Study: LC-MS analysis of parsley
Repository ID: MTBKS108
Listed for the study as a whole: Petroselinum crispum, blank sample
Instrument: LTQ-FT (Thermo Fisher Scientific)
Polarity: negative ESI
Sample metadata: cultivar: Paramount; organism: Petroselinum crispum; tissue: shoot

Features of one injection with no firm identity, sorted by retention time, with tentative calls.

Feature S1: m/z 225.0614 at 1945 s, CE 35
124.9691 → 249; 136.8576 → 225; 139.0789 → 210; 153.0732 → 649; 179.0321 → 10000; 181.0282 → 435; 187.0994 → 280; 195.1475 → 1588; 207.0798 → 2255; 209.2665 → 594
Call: Best ion formula, uncertain: C7H13O8-. A better scan would help confirm this. Much of the strong signal is not assigned to this ion.

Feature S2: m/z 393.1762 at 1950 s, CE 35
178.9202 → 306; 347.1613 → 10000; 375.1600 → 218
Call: Best ion formula, uncertain: C17H29O10-. A better scan would help confirm this. Much of the strong signal is not assigned to this ion.

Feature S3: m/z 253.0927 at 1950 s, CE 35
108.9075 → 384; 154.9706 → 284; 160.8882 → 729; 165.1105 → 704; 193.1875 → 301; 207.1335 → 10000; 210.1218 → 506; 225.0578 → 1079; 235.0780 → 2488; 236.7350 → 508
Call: Best ion formula, uncertain: C9H17O8-. Much of the strong signal is not assigned to this ion.

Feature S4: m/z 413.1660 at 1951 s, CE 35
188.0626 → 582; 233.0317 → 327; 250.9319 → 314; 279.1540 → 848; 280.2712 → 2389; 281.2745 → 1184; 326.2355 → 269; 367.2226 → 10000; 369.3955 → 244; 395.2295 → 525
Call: Best ion formula, uncertain: C16H29O12-. This ion alone may not settle the call. Much of the strong signal is not assigned to this ion.

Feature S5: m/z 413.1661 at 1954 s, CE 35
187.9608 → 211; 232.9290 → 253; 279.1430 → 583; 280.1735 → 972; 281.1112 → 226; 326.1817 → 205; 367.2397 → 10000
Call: Best ion formula, uncertain: C16H29O12-. This ion alone may not settle the call. Much of the strong signal is not assigned to this ion.

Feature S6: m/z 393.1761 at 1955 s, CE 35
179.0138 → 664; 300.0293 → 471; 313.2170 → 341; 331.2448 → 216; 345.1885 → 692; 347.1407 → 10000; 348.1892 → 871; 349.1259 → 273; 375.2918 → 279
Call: Best ion formula, uncertain: C17H29O10-. A better scan would help confirm this. Much of the strong signal is not assigned to this ion.

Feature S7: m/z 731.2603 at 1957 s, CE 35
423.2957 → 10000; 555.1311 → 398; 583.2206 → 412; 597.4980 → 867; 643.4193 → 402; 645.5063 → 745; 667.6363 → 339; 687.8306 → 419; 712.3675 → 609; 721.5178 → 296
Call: No annotation.

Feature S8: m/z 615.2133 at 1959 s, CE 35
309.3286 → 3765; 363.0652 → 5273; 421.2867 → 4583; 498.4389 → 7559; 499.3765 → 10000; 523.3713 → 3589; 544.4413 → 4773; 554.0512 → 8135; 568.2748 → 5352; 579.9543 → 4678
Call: Best ion formula, uncertain: C24H39O18-. Much of the strong signal is not assigned to this ion.
